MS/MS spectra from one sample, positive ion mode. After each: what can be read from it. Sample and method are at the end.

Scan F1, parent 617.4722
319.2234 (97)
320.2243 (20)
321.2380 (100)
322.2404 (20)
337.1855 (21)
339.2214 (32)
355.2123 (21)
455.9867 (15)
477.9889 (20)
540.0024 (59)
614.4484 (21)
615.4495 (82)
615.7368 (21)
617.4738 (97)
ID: Best ion formula, uncertain: C36H66NaO6+. This scan alone may not settle the call. Elutes at 701 s.

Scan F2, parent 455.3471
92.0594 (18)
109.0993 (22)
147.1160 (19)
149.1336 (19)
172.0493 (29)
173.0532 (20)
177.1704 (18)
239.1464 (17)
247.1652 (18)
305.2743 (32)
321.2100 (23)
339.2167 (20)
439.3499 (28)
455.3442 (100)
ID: Best ion formula, uncertain: C25H47N2O5+. Elutes at 704 s.

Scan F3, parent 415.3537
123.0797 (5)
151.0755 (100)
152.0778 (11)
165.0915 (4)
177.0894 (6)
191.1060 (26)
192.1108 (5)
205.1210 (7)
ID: Best ion formula, uncertain: C28H47O2+. Likely class: Prenol lipids. Estimated probability 0.87. Elutes at 705 s.
Possible structures for C28H46O2 [M+H]+ (probability): CC(C)=CCCC(C)CCCC(C)CCCC1(C)CCc2cc(O)c(C)c(C)c2O1: 0.28 | CC(C)=CCCC(C)CCCC(C)CCCC1(C)CCc2c(C)c(O)cc(C)c2O1: 0.13 | none of these: 0.59

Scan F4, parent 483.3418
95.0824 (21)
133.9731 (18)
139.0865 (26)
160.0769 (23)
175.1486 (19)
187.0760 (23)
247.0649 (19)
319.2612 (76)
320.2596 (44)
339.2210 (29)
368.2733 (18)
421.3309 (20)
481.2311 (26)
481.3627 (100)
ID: Best ion formula, uncertain: C29H48NaO4+. This ion alone may not settle the call. Much of the strong signal is not assigned to this ion. Elutes at 709 s.

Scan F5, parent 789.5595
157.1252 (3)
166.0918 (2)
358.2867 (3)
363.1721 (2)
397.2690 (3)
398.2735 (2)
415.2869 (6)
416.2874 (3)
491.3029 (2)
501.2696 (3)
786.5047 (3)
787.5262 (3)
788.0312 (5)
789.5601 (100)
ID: Ion formula C48H78NaO7+; adduct and structure open. This ion alone may not settle the call. Elutes at 714 s.

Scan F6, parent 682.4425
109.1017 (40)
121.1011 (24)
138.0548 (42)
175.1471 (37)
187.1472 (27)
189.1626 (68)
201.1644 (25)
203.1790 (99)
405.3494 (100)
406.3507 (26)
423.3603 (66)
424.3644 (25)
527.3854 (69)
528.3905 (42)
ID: Tentatively 7-Epizucchini factor A, CC1(COC(=O)c2ccccc2)CCC2(C)CCC3(C)C4=C(CCC3(C)C2C1)C1(C)CCC(OC(=O)c2ccc(N)cc2)C(C)(C)C1CC4O or a related isomer (C44H59NO5, [M+H]+). Estimated probability 0.51. Elutes at 723 s.
Possible structures for C44H59NO5 [M+H]+ (probability): 7-Epizucchini factor A, CC1(COC(=O)c2ccccc2)CCC2(C)CCC3(C)C4=C(CCC3(C)C2C1)C1(C)CCC(OC(=O)c2ccc(N)cc2)C(C)(C)C1CC4O: 0.42 | none of these: 0.58

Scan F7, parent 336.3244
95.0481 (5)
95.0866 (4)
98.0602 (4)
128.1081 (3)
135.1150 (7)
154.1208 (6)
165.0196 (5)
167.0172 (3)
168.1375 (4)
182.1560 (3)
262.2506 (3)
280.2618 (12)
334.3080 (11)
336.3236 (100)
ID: Losses from the precursor: C4H8 to 280.2618. Best ion formula, uncertain: C22H42NO+. This scan alone may not settle the call. Elutes at 731 s.

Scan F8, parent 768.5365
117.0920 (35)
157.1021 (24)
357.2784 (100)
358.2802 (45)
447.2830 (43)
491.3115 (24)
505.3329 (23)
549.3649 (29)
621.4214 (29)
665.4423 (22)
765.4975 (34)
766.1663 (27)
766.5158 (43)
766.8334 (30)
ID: By mass alone: 157.1021 C12H13+, 117.0920 C6H13O2+. Elutes at 739 s.

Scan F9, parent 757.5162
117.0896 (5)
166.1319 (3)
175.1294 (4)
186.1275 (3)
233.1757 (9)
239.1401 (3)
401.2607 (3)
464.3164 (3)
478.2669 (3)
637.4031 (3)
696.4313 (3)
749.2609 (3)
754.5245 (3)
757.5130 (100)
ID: Best ion formula, uncertain: C43H75NaO7P+. This ion alone may not settle the call. Elutes at 743 s.

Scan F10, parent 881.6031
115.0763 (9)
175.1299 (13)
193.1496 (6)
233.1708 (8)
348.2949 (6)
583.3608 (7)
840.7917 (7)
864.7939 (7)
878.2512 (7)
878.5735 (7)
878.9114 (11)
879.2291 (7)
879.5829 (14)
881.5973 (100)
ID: Best ion formula, uncertain: C48H86N2O10P+. This ion alone may not settle the call. Elutes at 752 s.

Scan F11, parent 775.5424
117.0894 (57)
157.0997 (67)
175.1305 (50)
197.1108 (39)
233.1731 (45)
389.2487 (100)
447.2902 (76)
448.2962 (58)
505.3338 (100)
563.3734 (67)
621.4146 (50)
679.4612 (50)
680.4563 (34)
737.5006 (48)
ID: Best ion formula, uncertain: C42H80O10P+. This scan alone may not settle the call. Elutes at 757 s.

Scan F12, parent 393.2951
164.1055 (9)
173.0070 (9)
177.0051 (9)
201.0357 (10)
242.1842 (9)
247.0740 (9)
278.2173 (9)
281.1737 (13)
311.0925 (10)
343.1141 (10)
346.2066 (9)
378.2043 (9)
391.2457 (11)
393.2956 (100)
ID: Best ion formula, uncertain: C22H42NaO4+. This scan alone may not settle the call. Elutes at 762 s.

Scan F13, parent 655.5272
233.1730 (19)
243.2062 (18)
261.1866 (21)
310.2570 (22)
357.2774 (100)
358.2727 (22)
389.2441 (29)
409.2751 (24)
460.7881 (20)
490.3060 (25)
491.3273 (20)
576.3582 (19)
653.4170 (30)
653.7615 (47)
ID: Ion formula C42H71O5+; adduct and structure open. This scan alone may not settle the call. Much of the strong signal is not assigned to this ion. Elutes at 770 s.

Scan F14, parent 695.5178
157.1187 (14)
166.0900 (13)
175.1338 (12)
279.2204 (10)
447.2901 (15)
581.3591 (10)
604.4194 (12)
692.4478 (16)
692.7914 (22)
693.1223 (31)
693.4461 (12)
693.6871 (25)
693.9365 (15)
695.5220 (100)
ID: Ion formula C42H72NaO6+; adduct and structure open. This ion alone may not settle the call. Much of the strong signal is not assigned to this ion. Elutes at 772 s.

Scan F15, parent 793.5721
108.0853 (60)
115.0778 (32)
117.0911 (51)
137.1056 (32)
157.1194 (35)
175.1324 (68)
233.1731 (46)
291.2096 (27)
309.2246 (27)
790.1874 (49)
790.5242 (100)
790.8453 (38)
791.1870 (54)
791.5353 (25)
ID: Best ion formula, uncertain: C46H82O8P+. This ion alone may not settle the call. Much of the strong signal is not assigned to this ion. Elutes at 773 s.

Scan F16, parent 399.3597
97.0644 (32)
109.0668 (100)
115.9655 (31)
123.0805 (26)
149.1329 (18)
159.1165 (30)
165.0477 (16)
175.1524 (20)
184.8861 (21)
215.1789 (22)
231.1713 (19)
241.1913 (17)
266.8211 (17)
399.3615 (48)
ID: Ion formula C28H47O+; adduct and structure open. This scan alone may not settle the call. Much of the strong signal is not assigned to this ion. Elutes at 803 s.

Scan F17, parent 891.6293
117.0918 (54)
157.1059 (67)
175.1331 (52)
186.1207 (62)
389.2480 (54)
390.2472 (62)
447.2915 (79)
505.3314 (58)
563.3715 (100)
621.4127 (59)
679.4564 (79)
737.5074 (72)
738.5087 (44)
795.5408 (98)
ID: Best ion formula, uncertain: C50H93KO8P+. This ion alone may not settle the call. Elutes at 803 s.

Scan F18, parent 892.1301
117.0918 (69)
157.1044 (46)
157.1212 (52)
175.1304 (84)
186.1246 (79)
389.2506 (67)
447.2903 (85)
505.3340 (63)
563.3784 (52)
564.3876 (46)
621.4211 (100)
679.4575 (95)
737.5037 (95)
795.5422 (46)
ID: By mass alone: 117.0918 C6H13O2+. Elutes at 803 s.

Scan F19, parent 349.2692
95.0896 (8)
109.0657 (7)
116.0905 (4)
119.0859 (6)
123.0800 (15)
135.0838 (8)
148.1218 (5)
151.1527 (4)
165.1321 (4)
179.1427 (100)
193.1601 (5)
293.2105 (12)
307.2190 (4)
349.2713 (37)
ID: By mass alone: 119.0859 C9H11+, 109.0657 C7H9O+. Ranked ion formulas (unconfirmed): C17H37N2O5+ (score 0.09, explains 46%). Elutes at 815 s.

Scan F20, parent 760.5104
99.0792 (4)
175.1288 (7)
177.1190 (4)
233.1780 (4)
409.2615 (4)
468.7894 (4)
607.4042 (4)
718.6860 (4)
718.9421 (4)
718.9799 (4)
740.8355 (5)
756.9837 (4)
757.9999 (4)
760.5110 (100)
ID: Best ion formula, uncertain: C40H75NO10P+. Elutes at 818 s.

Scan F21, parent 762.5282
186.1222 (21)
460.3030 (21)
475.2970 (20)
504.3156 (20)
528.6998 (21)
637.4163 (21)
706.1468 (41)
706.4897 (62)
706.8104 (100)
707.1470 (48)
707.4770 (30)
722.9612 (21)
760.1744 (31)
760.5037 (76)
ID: Best ion formula, uncertain: C40H77NO10P+. This scan alone may not settle the call. Much of the strong signal is not assigned to this ion. Elutes at 852 s.

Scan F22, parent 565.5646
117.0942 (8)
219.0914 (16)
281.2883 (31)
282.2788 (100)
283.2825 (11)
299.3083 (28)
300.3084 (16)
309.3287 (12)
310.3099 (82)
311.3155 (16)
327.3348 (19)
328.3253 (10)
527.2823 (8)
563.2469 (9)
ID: [M+H]+ of C36H72N2O2; probably N-[2-(hexadecanoylamino)ethyl]octadecanamide, CCCCCCCCCCCCCCCCCC(=O)NCCNC(=O)CCCCCCCCCCCCCCC or a near isomer. Likely class: Fatty Acyls. This scan alone may not settle the call. Estimated probability 0.73. Elutes at 862 s.
Possible structures for C36H72N2O2 [M+H]+ (probability): N-[2-(hexadecanoylamino)ethyl]octadecanamide, CCCCCCCCCCCCCCCCCC(=O)NCCNC(=O)CCCCCCCCCCCCCCC: 0.73 | none of these: 0.27

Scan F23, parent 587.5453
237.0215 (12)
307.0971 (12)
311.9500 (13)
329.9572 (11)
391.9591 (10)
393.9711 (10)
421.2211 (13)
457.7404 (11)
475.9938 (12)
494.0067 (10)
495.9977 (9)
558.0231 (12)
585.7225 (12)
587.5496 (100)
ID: Best ion formula, uncertain: C36H72N2NaO2+. This ion alone may not settle the call. Elutes at 864 s.

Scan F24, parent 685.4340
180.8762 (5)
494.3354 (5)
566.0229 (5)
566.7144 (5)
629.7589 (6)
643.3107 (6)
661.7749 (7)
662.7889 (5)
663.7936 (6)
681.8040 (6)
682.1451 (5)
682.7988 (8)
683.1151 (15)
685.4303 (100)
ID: Ion formula C42H63NaO4P+; adduct and structure open. This ion alone may not settle the call. Elutes at 885 s.

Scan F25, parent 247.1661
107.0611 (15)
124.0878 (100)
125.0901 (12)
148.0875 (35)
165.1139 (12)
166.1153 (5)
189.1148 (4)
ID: Best ion formula, uncertain: C12H19N6+. Estimated probability 0.74. Elutes at 976 s.

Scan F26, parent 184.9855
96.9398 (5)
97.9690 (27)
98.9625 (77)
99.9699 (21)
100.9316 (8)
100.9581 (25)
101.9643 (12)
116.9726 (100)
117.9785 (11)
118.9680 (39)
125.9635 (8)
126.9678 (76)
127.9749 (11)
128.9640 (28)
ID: Reads as inorganic or metal-containing ion. Estimated probability 0.80. Elutes at 982 s.

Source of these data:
Species: Homo sapiens
Acquired on: maXis
This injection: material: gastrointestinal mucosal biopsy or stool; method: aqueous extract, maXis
Study: Human dataset
